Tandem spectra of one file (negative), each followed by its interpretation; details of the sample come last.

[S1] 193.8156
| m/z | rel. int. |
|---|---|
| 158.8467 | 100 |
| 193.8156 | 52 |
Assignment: Likely inorganic or metal-containing ion. This scan alone may not settle the call. Retention 7.1 min. Collision energy 57.

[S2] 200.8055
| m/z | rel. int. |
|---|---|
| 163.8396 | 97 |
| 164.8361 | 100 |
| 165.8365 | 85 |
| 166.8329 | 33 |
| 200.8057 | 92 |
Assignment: Likely inorganic or metal-containing ion. Retention 7.1 min. Collision energy 57.

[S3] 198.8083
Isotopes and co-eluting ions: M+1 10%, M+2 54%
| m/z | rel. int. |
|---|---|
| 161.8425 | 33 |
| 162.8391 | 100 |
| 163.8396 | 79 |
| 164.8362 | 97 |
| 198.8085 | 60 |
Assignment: Likely inorganic or metal-containing ion. Retention 7.1 min. Collision energy 57.

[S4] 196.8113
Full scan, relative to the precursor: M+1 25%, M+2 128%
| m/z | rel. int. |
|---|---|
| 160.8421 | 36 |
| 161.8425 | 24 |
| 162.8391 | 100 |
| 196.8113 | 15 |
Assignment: Likely inorganic or metal-containing ion. Retention 7.1 min. Collision energy 57.

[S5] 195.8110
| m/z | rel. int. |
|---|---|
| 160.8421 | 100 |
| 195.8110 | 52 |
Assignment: Likely inorganic or metal-containing ion. This scan alone may not settle the call. Retention 7.1 min. Collision energy 57.

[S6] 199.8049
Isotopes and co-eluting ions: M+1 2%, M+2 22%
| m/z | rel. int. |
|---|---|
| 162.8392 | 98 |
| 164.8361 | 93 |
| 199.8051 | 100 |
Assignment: Likely inorganic or metal-containing ion. This scan alone may not settle the call. Retention 7.1 min. Collision energy 57.

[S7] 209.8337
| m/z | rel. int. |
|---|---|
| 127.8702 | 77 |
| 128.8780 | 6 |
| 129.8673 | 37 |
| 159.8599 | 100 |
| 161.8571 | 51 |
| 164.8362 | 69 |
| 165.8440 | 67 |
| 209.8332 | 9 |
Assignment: Likely inorganic or metal-containing ion. Retention 7.1 min. Collision energy 57.

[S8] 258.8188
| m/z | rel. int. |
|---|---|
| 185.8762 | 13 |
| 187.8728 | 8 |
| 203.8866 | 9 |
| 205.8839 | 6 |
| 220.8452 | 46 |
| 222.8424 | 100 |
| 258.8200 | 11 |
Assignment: Likely inorganic or metal-containing ion. Retention 7.1 min. Collision energy 57.

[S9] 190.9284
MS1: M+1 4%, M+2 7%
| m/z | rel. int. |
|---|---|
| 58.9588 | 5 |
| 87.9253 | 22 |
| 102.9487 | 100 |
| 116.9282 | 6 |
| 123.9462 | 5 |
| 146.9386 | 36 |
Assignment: Likely inorganic or metal-containing ion. Retention 7.2 min. Collision energy 57.

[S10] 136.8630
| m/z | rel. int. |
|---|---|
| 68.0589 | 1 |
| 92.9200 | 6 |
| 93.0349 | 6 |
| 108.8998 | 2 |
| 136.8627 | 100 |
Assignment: Likely inorganic or metal-containing ion. This scan alone may not settle the call. Retention 7.2 min. Collision energy 57.

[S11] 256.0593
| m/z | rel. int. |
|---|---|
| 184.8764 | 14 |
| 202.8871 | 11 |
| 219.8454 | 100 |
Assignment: Likely inorganic or metal-containing ion. The spectrum may be mixed. Retention 7.2 min. Collision energy 57.

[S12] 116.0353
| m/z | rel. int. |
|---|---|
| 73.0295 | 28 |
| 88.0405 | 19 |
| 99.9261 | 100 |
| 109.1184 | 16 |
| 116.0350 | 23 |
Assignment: Best ion formula, uncertain: C4H6NO3-. Much of the strong signal is not assigned to this ion. Retention 7.2 min. Collision energy 57.

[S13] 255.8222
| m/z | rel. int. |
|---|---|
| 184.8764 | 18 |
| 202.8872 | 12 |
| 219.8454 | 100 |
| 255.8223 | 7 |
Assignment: Likely inorganic or metal-containing ion. Retention 7.2 min. Collision energy 57.

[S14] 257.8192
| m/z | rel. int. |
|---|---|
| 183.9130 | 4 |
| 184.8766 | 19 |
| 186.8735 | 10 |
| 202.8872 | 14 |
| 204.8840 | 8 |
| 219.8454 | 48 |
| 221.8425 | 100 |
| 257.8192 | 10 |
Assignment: Likely inorganic or metal-containing ion. Retention 7.2 min. Collision energy 57.

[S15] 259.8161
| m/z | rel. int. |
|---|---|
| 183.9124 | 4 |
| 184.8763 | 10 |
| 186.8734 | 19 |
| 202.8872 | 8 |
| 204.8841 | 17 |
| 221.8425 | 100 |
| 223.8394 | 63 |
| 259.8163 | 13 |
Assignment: Likely inorganic or metal-containing ion. Retention 7.2 min. Collision energy 57.

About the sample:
Organism or sample type: Homo sapiens; Rickettsia parkeri
Acquired on: Thermo Q Exactive HF hybrid Orbitrap
Strain: A549
Treatment: Rickettsia parkeri infection
Material: A549 cells
Time: 4 days
Run details: genotype: Rickettsia parkeri & human
Study: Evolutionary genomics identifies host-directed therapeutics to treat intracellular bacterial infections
